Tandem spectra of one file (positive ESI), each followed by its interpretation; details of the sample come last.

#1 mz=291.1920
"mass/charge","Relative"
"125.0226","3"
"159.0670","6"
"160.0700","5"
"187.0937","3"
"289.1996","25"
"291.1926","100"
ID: Tentative composition C16H28NaO3+. This ion alone may not settle the call. It comes off at 641 s.

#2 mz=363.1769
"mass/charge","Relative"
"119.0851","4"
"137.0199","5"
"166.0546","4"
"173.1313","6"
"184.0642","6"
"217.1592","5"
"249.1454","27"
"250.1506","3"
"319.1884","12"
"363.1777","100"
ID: Likely formula C18H28O6 ([M+Na]+, ion C18H28NaO6+). It comes off at 634 s.
Peak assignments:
119.0851 C9H11+
137.0199 C5H6NaO3+
173.1313 C13H17+
319.1884 C17H28NaO4+ (CO2 lost)
363.1777 precursor

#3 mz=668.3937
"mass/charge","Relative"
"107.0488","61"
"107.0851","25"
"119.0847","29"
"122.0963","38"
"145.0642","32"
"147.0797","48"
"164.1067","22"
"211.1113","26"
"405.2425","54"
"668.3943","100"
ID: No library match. Tentative formulas, best first: C42H54NO6+ 0.15. Low-mass fragments fit 164.1067 C10H14NO+, 122.0963 C8H12N+, 119.0847 C9H11+, 107.0851 C8H11+. It comes off at 637 s.

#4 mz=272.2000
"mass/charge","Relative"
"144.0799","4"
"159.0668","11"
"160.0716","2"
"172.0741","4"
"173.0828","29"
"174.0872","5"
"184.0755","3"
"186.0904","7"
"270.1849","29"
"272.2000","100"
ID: [M+H]+ of C18H25NO; a weak lead is 3-methyl-2-octyl-1H-quinolin-4-one, CCCCCCCCc1[nH]c2ccccc2c(=O)c1C or something close to it. Class: Quinolines and derivatives. It comes off at 647 s.
Peak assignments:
144.0799 C10H10N+
159.0668 C10H9NO+•
172.0741 C11H10NO+
173.0828 C11H11NO+•
186.0904 C12H12NO+ (C6H14 lost)
272.2000 precursor
Possible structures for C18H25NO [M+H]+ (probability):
3-methyl-2-octyl-1H-quinolin-4-one, CCCCCCCCc1[nH]c2ccccc2c(=O)c1C, p=41%
3-methyl-2-(3-methylheptyl)-1H-quinolin-4-one, CCCCC(C)CCc1[nH]c2ccccc2c(=O)c1C, p=6%
2-methyl-3-octyl-1H-quinolin-4-one, CCCCCCCCc1c(C)[nH]c2ccccc2c1=O, p=4%
1-methyl-2-octylquinolin-4-one, CCCCCCCCc1cc(=O)c2ccccc2n1C, p=4%
other, p=45%

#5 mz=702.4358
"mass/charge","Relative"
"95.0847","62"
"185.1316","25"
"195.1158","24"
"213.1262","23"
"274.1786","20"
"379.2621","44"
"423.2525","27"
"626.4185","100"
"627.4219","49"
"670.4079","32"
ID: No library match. No confident formula. Losses from the precursor: CH4O to 670.4079. Low-mass fragments fit 95.0847 C7H11+. It comes off at 639 s.

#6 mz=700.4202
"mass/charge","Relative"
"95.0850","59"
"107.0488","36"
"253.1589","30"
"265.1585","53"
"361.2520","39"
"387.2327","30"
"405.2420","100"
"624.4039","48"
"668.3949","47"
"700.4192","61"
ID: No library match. No confident formula. Losses from the precursor: CH4O to 668.3949. Low-mass fragments fit 95.0850 C7H11+. It comes off at 644 s.

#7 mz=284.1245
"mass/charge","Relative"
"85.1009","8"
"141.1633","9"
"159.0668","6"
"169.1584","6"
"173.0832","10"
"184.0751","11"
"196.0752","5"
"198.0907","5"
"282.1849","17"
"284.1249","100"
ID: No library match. No confident formula. Low-mass fragments fit 85.1009 C6H13+. It comes off at 642 s.

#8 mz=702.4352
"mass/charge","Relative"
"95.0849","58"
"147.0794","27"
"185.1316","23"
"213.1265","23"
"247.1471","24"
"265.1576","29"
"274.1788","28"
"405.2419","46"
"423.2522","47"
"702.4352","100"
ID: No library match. No confident formula. Low-mass fragments fit 95.0849 C7H11+. It comes off at 646 s.

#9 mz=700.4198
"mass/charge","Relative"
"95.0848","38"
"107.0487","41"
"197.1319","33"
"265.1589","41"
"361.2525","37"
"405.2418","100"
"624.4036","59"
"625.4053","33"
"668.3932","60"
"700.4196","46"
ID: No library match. No confident formula. Losses from the precursor: CH4O to 668.3932. Low-mass fragments fit 95.0848 C7H11+. It comes off at 643 s.

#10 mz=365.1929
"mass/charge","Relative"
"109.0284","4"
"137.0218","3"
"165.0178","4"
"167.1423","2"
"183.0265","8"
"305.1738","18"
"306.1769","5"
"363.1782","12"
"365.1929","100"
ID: Likely formula C20H28O6 ([M+H]+, ion C20H29O6+). It comes off at 643 s.
Peak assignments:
109.0284 C6H5O2+
137.0218 C7H5O3+
165.0178 C8H5O4+
167.1423 C11H19O+
183.0265 C8H7O5+
305.1738 C18H25O4+ (C2H4O2 lost)
365.1929 precursor

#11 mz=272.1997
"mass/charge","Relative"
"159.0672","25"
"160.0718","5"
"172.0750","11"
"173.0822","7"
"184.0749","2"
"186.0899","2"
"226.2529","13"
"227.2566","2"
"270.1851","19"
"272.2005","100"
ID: Tentatively 2-Nonylquinolin-4(1h)-One, CCCCCCCCCc1cc(=O)c2ccccc2[nH]1 (C18H25NO, [M+H]+). Class: Quinolines and derivatives. It comes off at 634 s.
Peak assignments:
159.0672 C10H9NO+•
172.0750 C11H10NO+
173.0822 C11H11NO+•
186.0899 C12H12NO+ (C6H14 lost)
272.2005 precursor
Possible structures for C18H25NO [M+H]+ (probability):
2-Nonylquinolin-4(1h)-One, CCCCCCCCCc1cc(=O)c2ccccc2[nH]1, p=53%
other, p=47%

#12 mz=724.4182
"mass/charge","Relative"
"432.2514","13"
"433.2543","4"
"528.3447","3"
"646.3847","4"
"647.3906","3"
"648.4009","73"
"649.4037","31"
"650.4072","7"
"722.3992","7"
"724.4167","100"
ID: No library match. Tentative formulas, best first: C36H63NNaO12+ 0.15. It comes off at 640 s.

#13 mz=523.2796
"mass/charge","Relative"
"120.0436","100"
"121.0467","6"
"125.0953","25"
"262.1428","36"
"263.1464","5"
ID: Tentative composition C30H39N2O6+. Class: Benzene and substituted derivatives. It comes off at 640 s.
Peak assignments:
120.0436 C7H6NO+
125.0953 C8H13O+
262.1428 C15H20NO3+

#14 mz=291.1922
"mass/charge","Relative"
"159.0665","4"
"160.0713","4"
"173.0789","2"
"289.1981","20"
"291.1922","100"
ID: Tentative composition C16H28NaO3+. This ion alone may not settle the call. It comes off at 640 s.

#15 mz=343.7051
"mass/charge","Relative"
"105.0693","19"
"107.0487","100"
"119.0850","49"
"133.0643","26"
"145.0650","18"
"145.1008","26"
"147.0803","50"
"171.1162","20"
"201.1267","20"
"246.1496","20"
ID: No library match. No confident formula. Low-mass fragments fit 119.0850 C9H11+, 105.0693 C8H9+. It comes off at 637 s.

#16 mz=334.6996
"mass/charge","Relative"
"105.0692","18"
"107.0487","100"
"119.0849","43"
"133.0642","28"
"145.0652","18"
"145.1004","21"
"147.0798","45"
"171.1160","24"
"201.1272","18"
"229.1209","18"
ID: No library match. No confident formula. Low-mass fragments fit 119.0849 C9H11+, 105.0692 C8H9+. It comes off at 636 s.

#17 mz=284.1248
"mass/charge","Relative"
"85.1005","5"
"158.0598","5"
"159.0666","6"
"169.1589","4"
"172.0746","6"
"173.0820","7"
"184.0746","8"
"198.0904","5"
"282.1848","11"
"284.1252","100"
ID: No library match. No confident formula. Low-mass fragments fit 85.1005 C6H13+. It comes off at 641 s.

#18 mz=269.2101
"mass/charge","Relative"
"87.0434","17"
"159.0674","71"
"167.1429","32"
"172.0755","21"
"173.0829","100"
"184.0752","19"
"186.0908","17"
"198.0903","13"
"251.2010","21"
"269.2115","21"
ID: Tentative composition C16H29O3+. This ion alone may not settle the call. Much of the strong signal is not assigned to this ion. It comes off at 643 s.

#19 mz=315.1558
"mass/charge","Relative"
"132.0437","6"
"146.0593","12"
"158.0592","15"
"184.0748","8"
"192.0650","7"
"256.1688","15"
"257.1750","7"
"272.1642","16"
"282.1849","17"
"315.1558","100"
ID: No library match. No confident formula. It comes off at 647 s.

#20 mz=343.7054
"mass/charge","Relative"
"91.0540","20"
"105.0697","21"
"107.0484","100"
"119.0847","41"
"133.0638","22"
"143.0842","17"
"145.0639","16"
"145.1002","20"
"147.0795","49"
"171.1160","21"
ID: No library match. No confident formula. Low-mass fragments fit 143.0842 C11H11+, 119.0847 C9H11+, 105.0697 C8H9+, 91.0540 C7H7+. Often a marker: 91.0540 (benzyl or tropylium); isomers are possible. It comes off at 638 s.

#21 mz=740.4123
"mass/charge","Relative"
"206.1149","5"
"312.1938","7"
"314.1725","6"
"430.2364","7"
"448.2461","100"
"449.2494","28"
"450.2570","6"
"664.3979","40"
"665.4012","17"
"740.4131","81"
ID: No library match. Tentative formulas, best first: C45H58NO8+ 0.10. It comes off at 637 s.

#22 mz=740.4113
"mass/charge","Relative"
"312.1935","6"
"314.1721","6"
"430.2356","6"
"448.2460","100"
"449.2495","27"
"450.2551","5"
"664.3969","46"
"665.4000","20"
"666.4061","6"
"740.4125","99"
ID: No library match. Tentative formulas, best first: C45H58NO8+ 0.10. It comes off at 635 s.

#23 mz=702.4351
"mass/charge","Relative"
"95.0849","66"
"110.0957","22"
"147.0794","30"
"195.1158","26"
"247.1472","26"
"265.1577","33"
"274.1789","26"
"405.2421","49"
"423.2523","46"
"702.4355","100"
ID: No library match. No confident formula. Low-mass fragments fit 110.0957 C7H12N+, 95.0849 C7H11+. It comes off at 645 s.

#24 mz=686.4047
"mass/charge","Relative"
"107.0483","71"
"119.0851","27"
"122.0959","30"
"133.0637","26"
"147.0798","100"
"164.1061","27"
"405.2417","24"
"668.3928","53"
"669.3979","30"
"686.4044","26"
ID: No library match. Tentative formulas, best first: C42H56NO7+ 0.22. Losses from the precursor: H2O to 668.3928. Low-mass fragments fit 122.0959 C8H12N+, 119.0851 C9H11+. It comes off at 647 s.

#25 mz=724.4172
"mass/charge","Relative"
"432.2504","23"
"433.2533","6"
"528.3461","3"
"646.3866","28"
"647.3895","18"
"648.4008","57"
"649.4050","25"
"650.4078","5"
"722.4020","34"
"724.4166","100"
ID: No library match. Tentative formulas, best first: C45H58NO7+ 0.12. It comes off at 645 s.

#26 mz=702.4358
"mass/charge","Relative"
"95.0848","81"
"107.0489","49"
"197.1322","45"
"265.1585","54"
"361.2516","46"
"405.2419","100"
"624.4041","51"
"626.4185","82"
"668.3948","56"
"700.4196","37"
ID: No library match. No confident formula. Low-mass fragments fit 95.0848 C7H11+. It comes off at 642 s.

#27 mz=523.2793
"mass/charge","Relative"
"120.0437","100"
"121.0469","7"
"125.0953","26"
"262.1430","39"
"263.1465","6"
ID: Tentative composition C30H39N2O6+. Class: Benzene and substituted derivatives. It comes off at 641 s.
Peak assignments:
120.0437 C7H6NO+
125.0953 C8H13O+
262.1430 C15H20NO3+

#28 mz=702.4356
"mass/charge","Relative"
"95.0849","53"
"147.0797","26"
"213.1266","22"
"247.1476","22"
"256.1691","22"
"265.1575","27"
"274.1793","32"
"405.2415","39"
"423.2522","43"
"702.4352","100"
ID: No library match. No confident formula. Low-mass fragments fit 95.0849 C7H11+. It comes off at 648 s.

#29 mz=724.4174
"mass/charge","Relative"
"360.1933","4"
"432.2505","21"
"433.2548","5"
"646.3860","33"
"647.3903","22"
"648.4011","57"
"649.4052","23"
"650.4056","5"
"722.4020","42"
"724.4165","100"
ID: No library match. Tentative formulas, best first: C45H58NO7+ 0.12. It comes off at 648 s.

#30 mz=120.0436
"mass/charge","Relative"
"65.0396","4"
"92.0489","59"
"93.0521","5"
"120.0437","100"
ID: Likely 2-Aminobenzoic acid, Nc1ccccc1C(=O)O or a close isomer (C7H7NO2, [M+H-H2O]+). It comes off at 641 s.
Peak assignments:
92.0489 C6H6N+ (CO lost)
120.0437 precursor
Possible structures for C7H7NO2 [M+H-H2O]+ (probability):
2-Aminobenzoic acid, Nc1ccccc1C(=O)O, p=47%
other, p=53%

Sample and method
Sample origin: Burkholderia
Acquired on: impact
Preparation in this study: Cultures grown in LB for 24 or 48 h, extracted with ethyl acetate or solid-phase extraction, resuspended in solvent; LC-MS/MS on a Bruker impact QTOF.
Sample metadata: strain: Burkholderia thailandensis E264; medium: LB; time: 48 h; extract: ethyl acetate
Dataset: Burkholderia trimethoprim LB
